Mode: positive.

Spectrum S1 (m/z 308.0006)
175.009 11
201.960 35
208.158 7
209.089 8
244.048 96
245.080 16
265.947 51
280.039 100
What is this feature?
Reads as inorganic or metal-containing ion. A better scan would help confirm this. Confidence 0.78. tR 5.6 min. Collision energy 35.

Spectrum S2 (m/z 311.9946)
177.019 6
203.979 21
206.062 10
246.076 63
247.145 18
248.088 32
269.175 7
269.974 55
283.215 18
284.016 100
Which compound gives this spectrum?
Reads as metal adduct ion. A better scan would help confirm this. Confidence 0.69. tR 5.6 min. Collision energy 35.

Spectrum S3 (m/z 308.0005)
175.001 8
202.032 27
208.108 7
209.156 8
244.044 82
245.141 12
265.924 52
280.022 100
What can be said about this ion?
Reads as inorganic or metal-containing ion. A better scan would help confirm this. Confidence 0.78. tR 5.6 min. Collision energy 35.

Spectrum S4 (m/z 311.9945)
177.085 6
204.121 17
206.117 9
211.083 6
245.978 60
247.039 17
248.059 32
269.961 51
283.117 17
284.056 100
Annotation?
Reads as metal adduct ion. A better scan would help confirm this. Confidence 0.69. tR 5.7 min. Collision energy 35.

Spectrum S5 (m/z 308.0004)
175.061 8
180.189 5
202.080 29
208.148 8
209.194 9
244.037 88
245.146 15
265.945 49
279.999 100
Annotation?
Reads as inorganic or metal-containing ion. A better scan would help confirm this. Confidence 0.78. tR 5.7 min. Collision energy 35.

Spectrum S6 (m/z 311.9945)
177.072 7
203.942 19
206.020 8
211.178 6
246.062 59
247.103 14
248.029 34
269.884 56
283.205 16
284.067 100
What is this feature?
Reads as metal adduct ion. A better scan would help confirm this. Confidence 0.69. tR 5.7 min. Collision energy 35.

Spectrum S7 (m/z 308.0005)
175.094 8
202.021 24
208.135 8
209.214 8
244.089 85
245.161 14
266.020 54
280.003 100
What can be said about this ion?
Reads as inorganic or metal-containing ion. A better scan would help confirm this. Confidence 0.78. tR 5.7 min. Collision energy 35.

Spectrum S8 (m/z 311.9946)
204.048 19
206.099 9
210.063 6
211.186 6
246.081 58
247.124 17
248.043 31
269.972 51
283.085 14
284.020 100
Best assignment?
Reads as metal adduct ion. A better scan would help confirm this. Confidence 0.68. tR 5.7 min. Collision energy 35.

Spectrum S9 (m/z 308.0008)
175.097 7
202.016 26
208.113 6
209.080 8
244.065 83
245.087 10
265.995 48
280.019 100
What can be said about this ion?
Reads as inorganic or metal-containing ion. A better scan would help confirm this. Confidence 0.78. tR 5.7 min. Collision energy 35.

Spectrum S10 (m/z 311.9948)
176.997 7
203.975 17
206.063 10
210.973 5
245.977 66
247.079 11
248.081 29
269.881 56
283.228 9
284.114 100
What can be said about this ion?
Reads as metal adduct ion. A better scan would help confirm this. Confidence 0.69. tR 5.7 min. Collision energy 35.

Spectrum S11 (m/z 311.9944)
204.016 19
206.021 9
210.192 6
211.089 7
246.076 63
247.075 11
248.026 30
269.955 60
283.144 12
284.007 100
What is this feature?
Reads as metal adduct ion. A better scan would help confirm this. Confidence 0.69. tR 5.8 min. Collision energy 35.

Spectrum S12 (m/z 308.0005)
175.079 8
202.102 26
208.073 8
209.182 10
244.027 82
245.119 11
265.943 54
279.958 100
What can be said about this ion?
Reads as inorganic or metal-containing ion. A better scan would help confirm this. Confidence 0.78. tR 5.8 min. Collision energy 35.

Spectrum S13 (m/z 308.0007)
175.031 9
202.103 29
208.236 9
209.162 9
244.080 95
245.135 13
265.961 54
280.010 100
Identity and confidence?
Reads as inorganic or metal-containing ion. A better scan would help confirm this. Confidence 0.78. tR 5.8 min. Collision energy 35.

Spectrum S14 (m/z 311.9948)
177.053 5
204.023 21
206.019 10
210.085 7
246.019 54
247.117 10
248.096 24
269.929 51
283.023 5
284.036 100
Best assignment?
Reads as inorganic or metal-containing ion. A better scan would help confirm this. Confidence 0.78. tR 5.8 min. Collision energy 35.

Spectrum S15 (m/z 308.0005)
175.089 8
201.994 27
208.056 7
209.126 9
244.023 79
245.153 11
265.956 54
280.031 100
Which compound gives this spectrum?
Reads as inorganic or metal-containing ion. A better scan would help confirm this. Confidence 0.78. tR 5.9 min. Collision energy 35.

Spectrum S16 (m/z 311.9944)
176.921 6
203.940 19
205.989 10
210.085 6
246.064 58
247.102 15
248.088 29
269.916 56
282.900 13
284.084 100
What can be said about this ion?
Reads as inorganic or metal-containing ion. A better scan would help confirm this. Confidence 0.78. tR 5.9 min. Collision energy 35.

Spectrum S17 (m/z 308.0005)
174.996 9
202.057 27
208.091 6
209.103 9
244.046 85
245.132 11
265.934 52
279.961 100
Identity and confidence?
Reads as inorganic or metal-containing ion. A better scan would help confirm this. Confidence 0.78. tR 5.9 min. Collision energy 35.

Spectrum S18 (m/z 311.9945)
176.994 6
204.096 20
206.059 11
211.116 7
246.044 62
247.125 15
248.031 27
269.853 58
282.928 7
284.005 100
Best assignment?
Reads as inorganic or metal-containing ion. A better scan would help confirm this. Confidence 0.78. tR 5.9 min. Collision energy 35.

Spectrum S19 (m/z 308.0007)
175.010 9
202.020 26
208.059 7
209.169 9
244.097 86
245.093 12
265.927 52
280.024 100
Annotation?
Reads as inorganic or metal-containing ion. A better scan would help confirm this. Confidence 0.78. tR 5.9 min. Collision energy 35.

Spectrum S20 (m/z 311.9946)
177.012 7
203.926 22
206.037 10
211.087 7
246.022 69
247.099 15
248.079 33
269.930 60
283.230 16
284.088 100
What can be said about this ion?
Reads as inorganic or metal-containing ion. A better scan would help confirm this. Confidence 0.78. tR 5.9 min. Collision energy 35.

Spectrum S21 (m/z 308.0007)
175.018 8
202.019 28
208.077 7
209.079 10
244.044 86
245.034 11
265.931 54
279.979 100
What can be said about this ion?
Reads as inorganic or metal-containing ion. A better scan would help confirm this. Confidence 0.78. tR 6.0 min. Collision energy 35.

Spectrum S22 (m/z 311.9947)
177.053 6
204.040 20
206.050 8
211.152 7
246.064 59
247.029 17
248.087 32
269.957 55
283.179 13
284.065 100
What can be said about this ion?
Reads as inorganic or metal-containing ion. A better scan would help confirm this. Confidence 0.78. tR 6.0 min. Collision energy 35.

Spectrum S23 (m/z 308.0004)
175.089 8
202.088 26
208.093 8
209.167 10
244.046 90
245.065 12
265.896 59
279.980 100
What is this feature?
Reads as inorganic or metal-containing ion. Confidence 0.80. tR 6.0 min. Collision energy 35.

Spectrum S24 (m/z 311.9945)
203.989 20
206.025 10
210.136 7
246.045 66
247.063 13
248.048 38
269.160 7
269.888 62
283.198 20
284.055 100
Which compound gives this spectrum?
Reads as inorganic or metal-containing ion. A better scan would help confirm this. Confidence 0.78. tR 6.0 min. Collision energy 35.

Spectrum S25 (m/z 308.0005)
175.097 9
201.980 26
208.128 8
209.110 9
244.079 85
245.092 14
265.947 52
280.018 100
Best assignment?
Reads as inorganic or metal-containing ion. A better scan would help confirm this. Confidence 0.78. tR 6.0 min. Collision energy 35.

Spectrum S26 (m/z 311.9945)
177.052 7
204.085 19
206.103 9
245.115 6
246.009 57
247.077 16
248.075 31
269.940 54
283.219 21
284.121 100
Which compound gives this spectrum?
Reads as inorganic or metal-containing ion. A better scan would help confirm this. Confidence 0.78. tR 6.0 min. Collision energy 35.

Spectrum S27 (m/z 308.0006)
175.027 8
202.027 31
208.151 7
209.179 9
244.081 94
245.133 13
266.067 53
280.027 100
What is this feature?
Reads as inorganic or metal-containing ion. A better scan would help confirm this. Confidence 0.78. tR 6.1 min. Collision energy 35.

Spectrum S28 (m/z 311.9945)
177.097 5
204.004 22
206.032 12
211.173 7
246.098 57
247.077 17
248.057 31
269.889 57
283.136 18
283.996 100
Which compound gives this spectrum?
Reads as inorganic or metal-containing ion. A better scan would help confirm this. Confidence 0.78. tR 6.1 min. Collision energy 35.

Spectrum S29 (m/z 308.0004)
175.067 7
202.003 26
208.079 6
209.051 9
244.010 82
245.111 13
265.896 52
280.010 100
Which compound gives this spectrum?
Reads as inorganic or metal-containing ion. A better scan would help confirm this. Confidence 0.78. tR 6.1 min. Collision energy 35.

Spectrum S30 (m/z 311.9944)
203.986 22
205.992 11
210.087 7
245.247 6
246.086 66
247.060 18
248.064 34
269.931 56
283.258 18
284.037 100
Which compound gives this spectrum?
Reads as inorganic or metal-containing ion. A better scan would help confirm this. Confidence 0.78. tR 6.1 min. Collision energy 35.

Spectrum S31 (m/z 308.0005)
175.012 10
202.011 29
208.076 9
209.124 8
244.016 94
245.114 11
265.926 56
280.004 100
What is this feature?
Reads as inorganic or metal-containing ion. A better scan would help confirm this. Confidence 0.78. tR 6.1 min. Collision energy 35.

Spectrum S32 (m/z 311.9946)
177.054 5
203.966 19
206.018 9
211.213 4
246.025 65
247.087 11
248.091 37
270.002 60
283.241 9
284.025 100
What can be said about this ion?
Reads as inorganic or metal-containing ion. A better scan would help confirm this. Confidence 0.78. tR 6.1 min. Collision energy 35.

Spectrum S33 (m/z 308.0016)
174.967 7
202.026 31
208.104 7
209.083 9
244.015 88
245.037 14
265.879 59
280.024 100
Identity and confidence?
Reads as inorganic or metal-containing ion. A better scan would help confirm this. Confidence 0.78. tR 6.2 min. Collision energy 35.

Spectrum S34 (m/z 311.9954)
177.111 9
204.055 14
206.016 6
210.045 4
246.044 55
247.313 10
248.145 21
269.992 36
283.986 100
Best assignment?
Reads as inorganic or metal-containing ion. A better scan would help confirm this. Confidence 0.78. tR 6.2 min. Collision energy 35.

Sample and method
Species named by the depositors: Brassica oleracea var. capitata
Mass spectrometer: LTQ-FT (Thermo Fisher Scientific)
Sample metadata: cultivar: Kinkei201gou; organism: Brassica oleracea var. capitata; tissue: leaf
Title: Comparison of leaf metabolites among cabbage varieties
